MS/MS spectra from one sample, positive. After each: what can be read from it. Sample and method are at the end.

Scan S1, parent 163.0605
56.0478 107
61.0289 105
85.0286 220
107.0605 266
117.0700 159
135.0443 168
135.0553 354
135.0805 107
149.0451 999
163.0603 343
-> Reads as siloxane background ion. Confidence 0.95. RT 21 s.

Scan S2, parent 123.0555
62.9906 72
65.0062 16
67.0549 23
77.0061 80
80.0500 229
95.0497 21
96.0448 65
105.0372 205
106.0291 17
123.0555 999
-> Nicotinamide, NC(=O)c1cccnc1; C6H6N2O, [M+H]+. No standard was run. RT 21 s.

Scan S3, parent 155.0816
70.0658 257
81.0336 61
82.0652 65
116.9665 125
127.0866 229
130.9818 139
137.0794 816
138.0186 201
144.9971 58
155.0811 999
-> Composition C7H11N2O2+; not identified further. RT 21 s.

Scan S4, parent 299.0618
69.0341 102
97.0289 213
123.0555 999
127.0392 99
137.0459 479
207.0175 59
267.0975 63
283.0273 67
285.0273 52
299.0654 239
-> Ranked ion formulas (unconfirmed): C10H11N4O7+ (68% of fragment height). The first would be C10H10N4O7 as [M+H]+. If C10H11N4O7+: peaks explained: 137.0459 C5H5N4O+, 127.0392 C6H7O3+, 123.0555 C6H7N2O+, 97.0289 C5H5O2+, 69.0341 C4H5O+. RT 22 s.

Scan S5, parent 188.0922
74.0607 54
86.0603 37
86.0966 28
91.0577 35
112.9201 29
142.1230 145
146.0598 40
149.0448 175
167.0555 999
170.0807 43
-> Reads as siloxane background ion. Confidence 0.95. RT 22 s.

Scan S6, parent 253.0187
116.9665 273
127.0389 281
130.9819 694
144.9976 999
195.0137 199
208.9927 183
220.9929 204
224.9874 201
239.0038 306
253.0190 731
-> Losses from the precursor: C2H4 to 224.9874, CH4O to 220.9929. RT 24 s.

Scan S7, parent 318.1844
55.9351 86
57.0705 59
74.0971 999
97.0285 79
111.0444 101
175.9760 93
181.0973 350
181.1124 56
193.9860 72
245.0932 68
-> Fragments with one fitting formula: 111.0444 C6H7O2+, 97.0285 C5H5O2+, 74.0971 C4H12N+. Ranked ion formulas (unconfirmed): C14H28N3O3S+ (54% of fragment height). RT 24 s.

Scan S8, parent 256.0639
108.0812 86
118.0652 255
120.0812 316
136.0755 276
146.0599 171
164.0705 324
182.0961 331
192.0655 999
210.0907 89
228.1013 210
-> Fragments with one fitting formula: 136.0755 C8H10NO+, 120.0812 C8H10N+, 118.0652 C8H8N+, 108.0812 C7H10N+. Possible markers: 136.0755 (tyrosine immonium), 120.0812 (phenylalanine immonium). RT 24 s.

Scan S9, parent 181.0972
69.0340 32 C4H5O+
70.0657 70 C4H8N+
84.0446 19 C4H6NO+
107.0494 23 C7H7O+
115.9700 30
125.0710 148 C6H9N2O+
129.9853 29
153.1019 73 C8H13N2O+
158.0169 132
181.0971 999 precursor
-> Best ion formula, uncertain: C9H13N2O2+. Confidence 0.68. RT 25 s.

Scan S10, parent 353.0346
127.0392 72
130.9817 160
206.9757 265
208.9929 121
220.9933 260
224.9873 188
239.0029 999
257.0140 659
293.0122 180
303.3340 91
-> Losses from the precursor: C5H8O4 to 220.9933. Fragments with one fitting formula: 127.0392 C6H7O3+. RT 25 s.

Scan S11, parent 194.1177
81.0342 86 C5H5O+
82.0657 67 C5H8N+
135.0439 71 C8H7O2+
136.0760 137 C8H10NO+
138.0548 124 C7H8NO2+
148.0759 181 C9H10NO+
149.0594 65 C9H9O2+
166.0864 46 C9H12NO2+
176.0704 249
194.1175 999 precursor
-> C11H16NO2+; most likely C11H15NO2 as [M+H]+. No structure assigned. Confidence 0.79. RT 26 s.
Ranked candidates for C11H15NO2 [M+H]+: Butyl 4-aminobenzoate, CCCCOC(=O)c1ccc(N)cc1: 0.06; 4-(Butylamino)benzoic acid, CCCCNc1ccc(C(=O)O)cc1: 0.04; none of these: 0.90

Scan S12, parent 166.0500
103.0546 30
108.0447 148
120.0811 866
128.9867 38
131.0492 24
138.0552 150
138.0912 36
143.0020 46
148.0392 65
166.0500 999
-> C8H8NO3+; most likely C8H7NO3 as [M+H]+. No structure assigned. RT 26 s.

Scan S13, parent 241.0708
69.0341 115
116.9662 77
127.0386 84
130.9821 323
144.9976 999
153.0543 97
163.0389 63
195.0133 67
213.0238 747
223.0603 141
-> Composition C11H13O6+; not identified further. Much of the strong signal is not assigned to this ion. RT 27 s.

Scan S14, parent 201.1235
60.0451 577 C2H6NO+
86.0970 999 C5H12N+
87.0558 120 C3H7N2O+
114.0919 113 C6H12NO+
128.1071 165 C7H14NO+
153.1023 181 C8H13N2O+
156.1021 120 C8H14NO2+
173.1285 372 C8H17N2O2+
183.1128 119 C9H15N2O2+
201.1234 381 precursor
-> C9H17N2O3+; most likely C9H16N2O3 as [M+H]+. No structure assigned. Class: Carboxylic acids and derivatives. Confidence 0.90. RT 28 s.
Ranked candidates: CC(C)CC1N=C(O)C(CO)N=C1O as [M+H]+: 0.30; Cyclo-(Ile-Ser), CCC(C)C1NC(=O)C(CO)NC1=O as [M+H]+: 0.14; Serylleucine, CC(C)CC(NC(=O)C(N)CO)C(=O)O as [M+H-H2O]+: 0.05; none of these: 0.51

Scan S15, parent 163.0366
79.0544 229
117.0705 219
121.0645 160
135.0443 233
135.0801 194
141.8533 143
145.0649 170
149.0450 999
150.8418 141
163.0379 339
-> Composition C7H8NaO3+; not identified further. This ion alone may not settle the call. Much of the strong signal is not assigned to this ion. RT 28 s.

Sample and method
Organisms in the study include: Botrytis cinerea, Bacillus subtilis
Acquired on: Q Exactive HF
Preparation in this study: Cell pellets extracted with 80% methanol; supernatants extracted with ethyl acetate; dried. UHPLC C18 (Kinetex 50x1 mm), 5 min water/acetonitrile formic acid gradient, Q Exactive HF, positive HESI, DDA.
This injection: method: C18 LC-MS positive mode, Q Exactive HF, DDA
Project: Botrytis-Bacillus - Interaction
Tags: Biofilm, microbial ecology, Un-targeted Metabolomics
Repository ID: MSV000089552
